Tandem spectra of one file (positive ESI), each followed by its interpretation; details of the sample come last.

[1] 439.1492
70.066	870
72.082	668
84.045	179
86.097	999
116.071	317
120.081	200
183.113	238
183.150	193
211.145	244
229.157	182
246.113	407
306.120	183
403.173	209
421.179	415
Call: By mass alone: 120.081 C8H10N+, 116.071 C5H10NO2+, 86.097 C5H12N+, 84.045 C4H6NO+, 72.082 C4H10N+, 70.066 C4H8N+. Commonly read as 120.081 (phenylalanine immonium), 86.097 (leucine or isoleucine immonium), 84.045 (glutamate or glutamine fragment), though other structures fit. Formula candidates: C15H27N4O9S+ 0.10. tR 9.3 min.

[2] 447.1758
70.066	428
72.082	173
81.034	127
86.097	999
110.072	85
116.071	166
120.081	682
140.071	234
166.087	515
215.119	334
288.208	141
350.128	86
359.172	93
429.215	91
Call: Formula candidates: C22H27N2O8+ 0.65. The first would be C22H26N2O8 as [M+H]+. Assuming C22H27N2O8+: main product ions: 215.119 C13H15N2O+, 166.087 C9H12NO2+, 140.071 C7H10NO2+, 120.081 C8H10N+, 116.071 C5H10NO2+, 86.097 C5H12N+, 81.034 C5H5O+, 72.082 C4H10N+, 70.066 C4H8N+. tR 9.3 min.

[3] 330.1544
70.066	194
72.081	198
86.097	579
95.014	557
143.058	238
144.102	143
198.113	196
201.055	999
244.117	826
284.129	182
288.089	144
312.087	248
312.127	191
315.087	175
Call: Neutral losses: C5H8O4 to 198.113. By mass alone: 144.102 C7H14NO2+, 95.014 C5H3O2+, 86.097 C5H12N+, 72.081 C4H10N+, 70.066 C4H8N+. Commonly read as 86.097 (leucine or isoleucine immonium), 70.066 (proline immonium), though other structures fit. tR 9.3 min.

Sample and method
Source given for the study: cereal vinegar sediment (food)
MS platform: Q Exactive HF-X
Method: positive mode, HSS T3, Q Exactive HF-X
Material: cereal vinegar sediment
Extract: 80% methanol
Study: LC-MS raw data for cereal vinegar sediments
